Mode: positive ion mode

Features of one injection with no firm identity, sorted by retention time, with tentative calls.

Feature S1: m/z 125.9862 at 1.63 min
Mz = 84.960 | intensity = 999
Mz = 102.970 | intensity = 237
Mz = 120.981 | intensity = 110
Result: Probably not a sample metabolite as such: calcium adduct ion, CaC3H4NO2+.

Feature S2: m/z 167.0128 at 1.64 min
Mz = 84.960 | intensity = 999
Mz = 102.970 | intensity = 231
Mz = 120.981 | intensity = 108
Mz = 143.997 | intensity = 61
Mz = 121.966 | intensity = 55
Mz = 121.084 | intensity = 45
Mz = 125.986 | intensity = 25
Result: Reads as inorganic or metal-containing ion.

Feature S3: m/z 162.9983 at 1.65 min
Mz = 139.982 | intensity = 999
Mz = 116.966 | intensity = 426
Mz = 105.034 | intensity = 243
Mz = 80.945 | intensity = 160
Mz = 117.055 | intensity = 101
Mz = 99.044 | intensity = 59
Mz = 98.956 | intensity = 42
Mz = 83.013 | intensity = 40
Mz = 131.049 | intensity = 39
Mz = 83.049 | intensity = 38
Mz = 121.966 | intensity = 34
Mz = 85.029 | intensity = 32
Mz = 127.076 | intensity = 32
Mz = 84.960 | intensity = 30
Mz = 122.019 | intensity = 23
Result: Reads as inorganic or metal-containing ion.

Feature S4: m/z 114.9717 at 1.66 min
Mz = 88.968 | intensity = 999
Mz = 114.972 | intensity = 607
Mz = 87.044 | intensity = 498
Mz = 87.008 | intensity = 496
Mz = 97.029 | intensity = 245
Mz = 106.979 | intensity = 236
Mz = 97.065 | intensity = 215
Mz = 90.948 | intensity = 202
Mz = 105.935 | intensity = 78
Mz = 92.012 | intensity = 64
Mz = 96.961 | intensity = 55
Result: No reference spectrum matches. No confident formula.

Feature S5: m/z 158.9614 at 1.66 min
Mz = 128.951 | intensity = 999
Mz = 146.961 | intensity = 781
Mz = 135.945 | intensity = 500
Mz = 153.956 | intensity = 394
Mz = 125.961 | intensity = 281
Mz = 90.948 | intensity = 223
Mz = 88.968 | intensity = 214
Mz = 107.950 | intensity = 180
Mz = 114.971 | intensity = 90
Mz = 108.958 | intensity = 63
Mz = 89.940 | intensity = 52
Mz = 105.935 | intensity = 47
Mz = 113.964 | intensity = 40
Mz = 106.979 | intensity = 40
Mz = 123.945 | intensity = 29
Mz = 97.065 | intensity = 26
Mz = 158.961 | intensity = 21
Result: Reads as inorganic or metal-containing ion.

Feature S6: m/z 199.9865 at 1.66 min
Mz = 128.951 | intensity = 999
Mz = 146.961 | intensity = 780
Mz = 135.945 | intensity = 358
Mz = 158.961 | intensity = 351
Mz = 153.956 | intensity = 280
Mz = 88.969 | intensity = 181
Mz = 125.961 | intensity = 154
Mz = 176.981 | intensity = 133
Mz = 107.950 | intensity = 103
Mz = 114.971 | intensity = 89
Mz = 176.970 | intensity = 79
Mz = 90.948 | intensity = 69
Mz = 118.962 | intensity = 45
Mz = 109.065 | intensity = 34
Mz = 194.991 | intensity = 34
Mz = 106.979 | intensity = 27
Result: Reads as inorganic or metal-containing ion.

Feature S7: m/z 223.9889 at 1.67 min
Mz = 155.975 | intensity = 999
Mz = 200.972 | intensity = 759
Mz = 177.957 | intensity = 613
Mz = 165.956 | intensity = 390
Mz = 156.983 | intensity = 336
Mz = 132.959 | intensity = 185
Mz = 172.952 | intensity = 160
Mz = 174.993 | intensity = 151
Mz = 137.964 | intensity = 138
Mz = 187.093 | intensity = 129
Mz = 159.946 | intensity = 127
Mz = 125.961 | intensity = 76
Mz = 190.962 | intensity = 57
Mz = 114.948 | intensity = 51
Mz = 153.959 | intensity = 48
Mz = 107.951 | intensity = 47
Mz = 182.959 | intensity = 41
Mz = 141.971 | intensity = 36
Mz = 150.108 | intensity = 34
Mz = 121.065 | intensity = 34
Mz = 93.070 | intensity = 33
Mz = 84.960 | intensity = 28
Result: Reads as inorganic or metal-containing ion.

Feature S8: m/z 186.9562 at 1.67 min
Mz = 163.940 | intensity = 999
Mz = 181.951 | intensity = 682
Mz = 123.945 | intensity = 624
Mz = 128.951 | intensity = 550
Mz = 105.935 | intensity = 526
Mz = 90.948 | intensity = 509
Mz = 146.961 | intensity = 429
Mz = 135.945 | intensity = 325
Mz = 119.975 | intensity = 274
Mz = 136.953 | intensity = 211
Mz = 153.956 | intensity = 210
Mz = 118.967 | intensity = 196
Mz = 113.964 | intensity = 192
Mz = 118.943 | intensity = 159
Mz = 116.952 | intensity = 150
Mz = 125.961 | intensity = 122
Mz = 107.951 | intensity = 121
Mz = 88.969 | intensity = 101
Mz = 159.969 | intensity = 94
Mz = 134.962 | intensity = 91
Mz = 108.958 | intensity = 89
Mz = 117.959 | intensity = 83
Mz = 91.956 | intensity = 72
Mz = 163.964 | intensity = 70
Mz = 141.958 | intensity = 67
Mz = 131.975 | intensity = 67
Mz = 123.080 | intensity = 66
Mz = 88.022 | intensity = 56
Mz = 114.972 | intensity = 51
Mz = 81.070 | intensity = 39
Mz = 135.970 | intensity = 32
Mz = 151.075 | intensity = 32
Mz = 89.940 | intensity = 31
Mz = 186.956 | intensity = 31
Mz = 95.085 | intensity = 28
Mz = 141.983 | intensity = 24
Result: Reads as inorganic or metal-containing ion.

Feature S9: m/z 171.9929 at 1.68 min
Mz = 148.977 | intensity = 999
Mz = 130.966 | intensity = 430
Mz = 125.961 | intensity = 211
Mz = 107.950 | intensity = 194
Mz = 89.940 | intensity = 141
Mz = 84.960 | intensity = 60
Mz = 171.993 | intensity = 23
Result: Reads as inorganic or metal-containing ion.

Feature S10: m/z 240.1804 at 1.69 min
Mz = 195.123 | intensity = 999 | id = C8H19O5+ loss of C2H7N
Mz = 89.060 | intensity = 508 | id = C4H9O2+
Mz = 133.086 | intensity = 411
Mz = 140.966 | intensity = 43
Mz = 158.154 | intensity = 41 | id = C9H20NO+ loss of CH6O4
Mz = 84.960 | intensity = 32
Result: [M+NH4]+ of C10H22O5, probably 3,6,9,12-Tetraoxatetradecan-1-ol, CCOCCOCCOCCOCCO. Likely class: Organooxygen compounds.
Structure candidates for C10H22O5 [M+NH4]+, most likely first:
3,6,9,12-Tetraoxatetradecan-1-ol, CCOCCOCCOCCOCCO (0.72)
other (0.28)

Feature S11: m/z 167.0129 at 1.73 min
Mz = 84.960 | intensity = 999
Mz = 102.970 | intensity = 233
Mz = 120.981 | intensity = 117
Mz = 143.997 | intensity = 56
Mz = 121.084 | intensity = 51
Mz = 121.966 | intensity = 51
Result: Reads as inorganic or metal-containing ion.

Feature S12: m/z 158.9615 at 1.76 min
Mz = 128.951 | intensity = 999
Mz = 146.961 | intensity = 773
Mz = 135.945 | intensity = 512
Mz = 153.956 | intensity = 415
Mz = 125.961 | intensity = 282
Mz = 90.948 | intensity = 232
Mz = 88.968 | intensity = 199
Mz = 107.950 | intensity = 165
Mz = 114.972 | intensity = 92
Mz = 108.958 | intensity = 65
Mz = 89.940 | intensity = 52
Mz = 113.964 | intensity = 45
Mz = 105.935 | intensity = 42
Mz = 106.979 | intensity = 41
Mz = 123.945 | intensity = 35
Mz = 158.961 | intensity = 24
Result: Reads as inorganic or metal-containing ion.

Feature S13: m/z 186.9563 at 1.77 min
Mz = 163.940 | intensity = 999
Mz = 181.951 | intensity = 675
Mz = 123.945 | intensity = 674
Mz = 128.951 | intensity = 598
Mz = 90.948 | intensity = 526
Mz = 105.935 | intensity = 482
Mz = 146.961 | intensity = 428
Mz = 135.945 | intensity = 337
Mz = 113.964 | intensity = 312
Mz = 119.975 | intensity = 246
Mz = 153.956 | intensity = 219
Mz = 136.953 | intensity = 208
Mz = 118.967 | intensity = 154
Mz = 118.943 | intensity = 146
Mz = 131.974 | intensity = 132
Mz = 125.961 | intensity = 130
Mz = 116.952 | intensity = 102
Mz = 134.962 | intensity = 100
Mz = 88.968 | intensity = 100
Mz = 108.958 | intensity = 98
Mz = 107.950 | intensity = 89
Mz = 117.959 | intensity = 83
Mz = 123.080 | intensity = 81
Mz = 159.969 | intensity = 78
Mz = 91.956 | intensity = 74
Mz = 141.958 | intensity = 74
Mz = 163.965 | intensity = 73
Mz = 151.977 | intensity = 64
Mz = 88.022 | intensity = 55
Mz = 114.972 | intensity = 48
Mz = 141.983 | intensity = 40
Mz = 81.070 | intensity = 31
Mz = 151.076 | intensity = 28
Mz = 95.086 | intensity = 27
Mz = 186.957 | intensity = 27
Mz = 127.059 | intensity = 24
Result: Reads as inorganic or metal-containing ion.

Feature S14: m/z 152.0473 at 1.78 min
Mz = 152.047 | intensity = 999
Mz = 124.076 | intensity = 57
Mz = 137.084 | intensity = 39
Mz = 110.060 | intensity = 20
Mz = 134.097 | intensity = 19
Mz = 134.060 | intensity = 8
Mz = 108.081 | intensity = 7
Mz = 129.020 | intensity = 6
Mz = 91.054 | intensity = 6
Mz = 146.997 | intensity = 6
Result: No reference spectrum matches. No confident formula. Low-mass fragments fit 91.054 C7H7+.

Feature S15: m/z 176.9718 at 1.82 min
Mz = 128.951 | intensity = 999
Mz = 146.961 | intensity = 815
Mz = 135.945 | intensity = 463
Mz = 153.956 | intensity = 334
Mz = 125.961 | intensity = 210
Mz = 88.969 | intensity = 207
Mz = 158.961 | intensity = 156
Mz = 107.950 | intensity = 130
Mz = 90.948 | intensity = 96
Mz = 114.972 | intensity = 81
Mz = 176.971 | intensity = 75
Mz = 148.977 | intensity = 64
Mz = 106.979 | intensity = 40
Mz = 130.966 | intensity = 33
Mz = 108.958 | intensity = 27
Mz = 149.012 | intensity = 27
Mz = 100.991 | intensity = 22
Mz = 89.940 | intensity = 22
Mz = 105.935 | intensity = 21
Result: Reads as inorganic or metal-containing ion.
